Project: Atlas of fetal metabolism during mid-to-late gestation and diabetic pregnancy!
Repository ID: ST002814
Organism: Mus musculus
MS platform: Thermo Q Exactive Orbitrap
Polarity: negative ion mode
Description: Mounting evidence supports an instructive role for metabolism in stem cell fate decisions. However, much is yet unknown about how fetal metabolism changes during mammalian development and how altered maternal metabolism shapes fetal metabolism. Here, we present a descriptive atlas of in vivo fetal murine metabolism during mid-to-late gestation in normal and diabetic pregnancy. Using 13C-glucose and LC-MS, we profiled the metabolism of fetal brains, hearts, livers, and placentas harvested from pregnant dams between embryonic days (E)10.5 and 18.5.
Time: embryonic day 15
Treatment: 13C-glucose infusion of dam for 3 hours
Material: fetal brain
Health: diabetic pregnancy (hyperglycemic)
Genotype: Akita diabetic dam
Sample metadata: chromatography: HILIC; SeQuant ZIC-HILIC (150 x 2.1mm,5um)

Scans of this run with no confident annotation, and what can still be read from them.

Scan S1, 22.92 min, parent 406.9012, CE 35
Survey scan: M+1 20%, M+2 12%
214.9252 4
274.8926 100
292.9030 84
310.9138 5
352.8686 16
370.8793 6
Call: Reads as inorganic or metal-containing ion.

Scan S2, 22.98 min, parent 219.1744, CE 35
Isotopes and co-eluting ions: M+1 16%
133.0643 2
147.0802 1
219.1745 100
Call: Ion formula probably C15H23O-.

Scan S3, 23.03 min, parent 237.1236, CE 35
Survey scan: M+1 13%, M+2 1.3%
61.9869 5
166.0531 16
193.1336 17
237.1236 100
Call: Ion formula probably C12H17N2O3-. A better scan would help confirm this.

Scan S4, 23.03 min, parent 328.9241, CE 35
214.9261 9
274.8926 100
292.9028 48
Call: Reads as inorganic or metal-containing ion.

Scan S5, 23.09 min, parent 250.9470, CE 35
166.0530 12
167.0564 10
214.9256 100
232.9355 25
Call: Reads as inorganic or metal-containing ion.

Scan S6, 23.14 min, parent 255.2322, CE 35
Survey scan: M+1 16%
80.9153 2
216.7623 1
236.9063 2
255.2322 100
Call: Composition C16H31O2-; not identified further.

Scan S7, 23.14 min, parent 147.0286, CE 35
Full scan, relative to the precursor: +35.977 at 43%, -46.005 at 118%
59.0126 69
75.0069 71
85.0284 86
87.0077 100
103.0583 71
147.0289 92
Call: Ion formula probably C5H7O5-. A better scan would help confirm this.

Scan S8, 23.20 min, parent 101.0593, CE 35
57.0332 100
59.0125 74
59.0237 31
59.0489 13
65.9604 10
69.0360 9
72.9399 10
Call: Losses from the precursor: C3H6 to 59.0125. Formula: undetermined. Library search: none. The spectrum may be mixed.
